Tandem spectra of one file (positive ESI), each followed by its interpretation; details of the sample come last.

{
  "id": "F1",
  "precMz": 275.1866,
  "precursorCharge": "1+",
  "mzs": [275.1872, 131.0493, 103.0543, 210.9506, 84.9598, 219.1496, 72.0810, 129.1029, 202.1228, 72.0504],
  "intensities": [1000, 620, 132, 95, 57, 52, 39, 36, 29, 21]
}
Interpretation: Likely formula C15H22N4O ([M+H]+, ion C15H23N4O+). This scan alone may not settle the call. Elutes at 12.7 min.
Ranked candidates for C15H22N4O [M+H]+: 0.17 CNC(=N)NCCCCNC(=O)C=Cc1ccccc1 (in silico); 0.83 something else

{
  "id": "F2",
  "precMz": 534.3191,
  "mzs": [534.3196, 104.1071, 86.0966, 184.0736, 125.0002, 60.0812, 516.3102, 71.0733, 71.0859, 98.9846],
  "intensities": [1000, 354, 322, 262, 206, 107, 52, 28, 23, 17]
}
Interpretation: Losses from the precursor: H2O to 516.3102. Peaks explained: 104.1071 C5H14NO+, 86.0966 C5H12N+. Likely the lipid PC 18:2 (C26H48NO8P, [M+H]+). Elutes at 16.7 min.

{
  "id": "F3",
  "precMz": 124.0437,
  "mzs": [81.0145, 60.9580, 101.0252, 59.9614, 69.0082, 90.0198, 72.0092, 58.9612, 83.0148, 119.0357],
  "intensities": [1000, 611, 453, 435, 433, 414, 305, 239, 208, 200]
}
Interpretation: Not annotated. Elutes at 22.8 min.

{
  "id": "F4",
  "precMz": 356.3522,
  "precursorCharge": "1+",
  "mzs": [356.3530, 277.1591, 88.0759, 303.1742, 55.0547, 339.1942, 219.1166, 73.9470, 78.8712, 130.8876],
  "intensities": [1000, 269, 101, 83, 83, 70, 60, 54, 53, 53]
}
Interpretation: Low-mass fragments fit 88.0759 C4H10NO+, 55.0547 C4H7+. Elutes at 17.3 min.

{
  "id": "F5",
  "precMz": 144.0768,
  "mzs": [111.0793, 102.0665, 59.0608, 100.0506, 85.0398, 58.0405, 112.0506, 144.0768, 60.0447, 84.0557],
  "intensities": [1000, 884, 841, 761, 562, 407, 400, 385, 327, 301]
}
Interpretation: Losses from the precursor: CH4O to 112.0506, C2H2O to 102.0665, C2H4O2 to 84.0557. Composition C5H10N3O2+; not identified further. Elutes at 21.8 min.

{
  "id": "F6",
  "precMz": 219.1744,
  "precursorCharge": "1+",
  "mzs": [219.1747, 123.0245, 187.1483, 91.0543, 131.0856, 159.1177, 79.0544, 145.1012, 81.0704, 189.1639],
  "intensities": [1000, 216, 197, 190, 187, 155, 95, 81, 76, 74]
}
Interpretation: Losses from the precursor: CH2O to 189.1639, CH4O to 187.1483. Composition C15H23O+; not identified further. Elutes at 18.0 min.

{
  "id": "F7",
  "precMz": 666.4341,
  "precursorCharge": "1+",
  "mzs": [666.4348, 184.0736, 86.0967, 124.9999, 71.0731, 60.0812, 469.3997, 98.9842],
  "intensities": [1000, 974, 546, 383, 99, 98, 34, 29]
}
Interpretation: A weak lead: PC 25:1;O2, C33H64NO10P, [M+H]+. Elutes at 18.9 min.

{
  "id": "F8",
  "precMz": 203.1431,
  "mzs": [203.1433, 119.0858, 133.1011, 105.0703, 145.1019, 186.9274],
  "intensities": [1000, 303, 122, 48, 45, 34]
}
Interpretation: Likely formula C14H18O ([M+H]+, ion C14H19O+). Elutes at 17.6 min.
Ranked candidates for C14H18O [M+H]+: 0.39 Jasminaldehyde, CCCCCC(C=O)=Cc1ccccc1; 0.04 1,1,5,8-tetramethyl-3,4-dihydronaphthalen-2-one, Cc1ccc(C)c2c1CCC(=O)C2(C)C; 0.57 something else

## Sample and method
Organism: Camellia sinensis
Instrument: Thermo Q-Exactive Focus
Study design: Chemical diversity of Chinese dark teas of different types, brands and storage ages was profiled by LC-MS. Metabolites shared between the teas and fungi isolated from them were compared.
Material: dark tea leaves
Study: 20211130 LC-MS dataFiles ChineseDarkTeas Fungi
Tags: Chinese dark teas, fungi
